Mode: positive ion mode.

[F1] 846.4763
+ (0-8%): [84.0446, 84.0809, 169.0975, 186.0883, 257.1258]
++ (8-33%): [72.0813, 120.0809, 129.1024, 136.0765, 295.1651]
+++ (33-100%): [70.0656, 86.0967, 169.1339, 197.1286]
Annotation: Fragments with one fitting formula: 169.1339 C9H17N2O+, 169.0975 C8H13N2O2+, 136.0765 C8H10NO+, 129.1024 C6H13N2O+, 120.0809 C8H10N+, 86.0967 C5H12N+, 84.0809 C5H10N+, 84.0446 C4H6NO+, 72.0813 C4H10N+, 70.0656 C4H8N+. Retention 191 s.

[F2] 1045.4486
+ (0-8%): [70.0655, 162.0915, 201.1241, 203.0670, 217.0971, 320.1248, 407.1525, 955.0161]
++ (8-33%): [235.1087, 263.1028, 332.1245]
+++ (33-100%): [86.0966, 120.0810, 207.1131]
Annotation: Tentative composition C46H65N10O18+. Confidence 0.63. Retention 191 s.
Fragment ions: 332.1245 C16H18N3O5+ | 263.1028 C13H15N2O4+ | 235.1087 C12H15N2O3+ | 217.0971 C12H13N2O2+ | 207.1131 C11H15N2O2+ | 201.1241 C9H17N2O3+ | 120.0810 C8H10N+ | 86.0966 C5H12N+ | 70.0655 C4H8N+

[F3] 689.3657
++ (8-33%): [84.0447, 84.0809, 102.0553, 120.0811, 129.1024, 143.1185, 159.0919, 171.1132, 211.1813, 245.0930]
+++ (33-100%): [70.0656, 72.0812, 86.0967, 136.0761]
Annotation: Tentative composition C32H49N8O9+. Confidence 0.59. Retention 190 s.
Fragment ions: 245.0930 C13H13N2O3+ | 211.1813 C12H23N2O+ | 171.1132 C8H15N2O2+ | 159.0919 C10H11N2+ | 143.1185 C7H15N2O+ | 136.0761 C8H10NO+ | 129.1024 C6H13N2O+ | 120.0811 C8H10N+ | 102.0553 C4H8NO2+ | 86.0967 C5H12N+ | 84.0809 C5H10N+ | 84.0447 C4H6NO+ | 72.0812 C4H10N+ | 70.0656 C4H8N+

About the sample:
Sample origin: Mus musculus
Mass spectrometer: Q Exactive
Study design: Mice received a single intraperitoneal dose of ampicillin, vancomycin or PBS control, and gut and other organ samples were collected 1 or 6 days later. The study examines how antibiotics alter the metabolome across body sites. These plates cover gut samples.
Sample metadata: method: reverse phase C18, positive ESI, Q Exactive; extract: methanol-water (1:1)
Project: ABX 3D Mouse Plates 1-16
